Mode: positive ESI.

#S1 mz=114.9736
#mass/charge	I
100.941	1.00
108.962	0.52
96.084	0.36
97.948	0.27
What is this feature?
Likely inorganic or metal-containing ion. (p = 0.65). RT 1.5 min.

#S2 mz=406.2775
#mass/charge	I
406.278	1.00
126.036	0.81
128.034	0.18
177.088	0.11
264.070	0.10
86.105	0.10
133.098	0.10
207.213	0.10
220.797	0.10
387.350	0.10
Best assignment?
By mass alone: 128.034 C5H6NO3+. RT 8.2 min.

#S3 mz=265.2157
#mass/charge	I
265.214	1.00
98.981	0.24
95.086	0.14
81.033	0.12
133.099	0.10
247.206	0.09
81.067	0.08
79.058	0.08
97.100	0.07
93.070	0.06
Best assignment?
Losses from the precursor: H2O to 247.206. By mass alone: 95.086 C7H11+, 93.070 C7H9+, 81.033 C5H5O+. RT 5.3 min.

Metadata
Sample origin: Homo sapiens
Acquired on: maXis
Study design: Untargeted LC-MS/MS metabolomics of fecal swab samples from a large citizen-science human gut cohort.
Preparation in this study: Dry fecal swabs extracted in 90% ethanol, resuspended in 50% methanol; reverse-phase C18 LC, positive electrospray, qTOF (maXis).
Material: feces
Extract: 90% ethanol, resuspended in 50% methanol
Clinical group: unhealthy (not otherwise specified)
Title: AmericanGut3K dataset
Keywords: Fecal
Accession: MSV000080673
